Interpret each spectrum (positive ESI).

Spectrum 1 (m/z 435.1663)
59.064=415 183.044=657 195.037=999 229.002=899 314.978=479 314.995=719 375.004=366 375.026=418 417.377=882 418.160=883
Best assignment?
Unknown. Observed at 245 s.

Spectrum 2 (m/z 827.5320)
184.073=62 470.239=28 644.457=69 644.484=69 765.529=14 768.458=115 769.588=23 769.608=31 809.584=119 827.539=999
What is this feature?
Tentative composition C46H78NNaO8P+. The selected precursor is its M+1 isotope peak. Observed at 340 s.

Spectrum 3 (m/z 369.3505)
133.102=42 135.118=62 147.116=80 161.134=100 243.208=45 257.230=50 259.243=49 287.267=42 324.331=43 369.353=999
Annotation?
Mass differences fit CH3NO to 324.331. Small ions: 161.134 C12H17+, 135.118 C10H15+, 133.102 C10H13+. Observed at 376 s.

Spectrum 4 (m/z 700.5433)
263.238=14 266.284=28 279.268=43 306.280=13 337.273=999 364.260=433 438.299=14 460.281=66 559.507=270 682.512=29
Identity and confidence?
Tentative formulas, best first: C43H74NO6+, score 0.12. Observed at 409 s.

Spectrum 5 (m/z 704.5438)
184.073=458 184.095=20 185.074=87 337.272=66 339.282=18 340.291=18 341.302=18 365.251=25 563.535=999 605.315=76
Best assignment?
A weak lead: PE O-34:2, C39H76NO7P, [M+H]+. The selected precursor is its M+2 isotope peak. Observed at 442 s.

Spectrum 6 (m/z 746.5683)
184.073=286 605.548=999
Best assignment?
Ion formula C41H81NO8P+; adduct and structure open. Class: Glycerophospholipids. Observed at 450 s.
Peak assignments: 184.073: C5H15NO4P+

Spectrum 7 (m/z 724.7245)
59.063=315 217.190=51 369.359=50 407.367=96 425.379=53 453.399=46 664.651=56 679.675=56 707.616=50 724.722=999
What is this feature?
Mass differences fit C2H7N to 679.675. Observed at 555 s.

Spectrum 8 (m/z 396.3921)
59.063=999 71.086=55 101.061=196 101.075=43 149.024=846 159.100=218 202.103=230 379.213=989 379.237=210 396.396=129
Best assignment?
Small ions: 101.061 C5H9O2+, 71.086 C5H11+. Observed at 675 s.

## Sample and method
Organism or sample type: Homo sapiens
Study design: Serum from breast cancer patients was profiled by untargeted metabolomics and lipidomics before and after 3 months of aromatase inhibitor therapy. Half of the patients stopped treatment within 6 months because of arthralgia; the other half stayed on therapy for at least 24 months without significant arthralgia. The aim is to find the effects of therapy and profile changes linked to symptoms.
Material: serum
Clinical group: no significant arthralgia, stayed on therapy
Time: 3 months
Treatment: aromatase inhibitor therapy
Method: positive mode
Data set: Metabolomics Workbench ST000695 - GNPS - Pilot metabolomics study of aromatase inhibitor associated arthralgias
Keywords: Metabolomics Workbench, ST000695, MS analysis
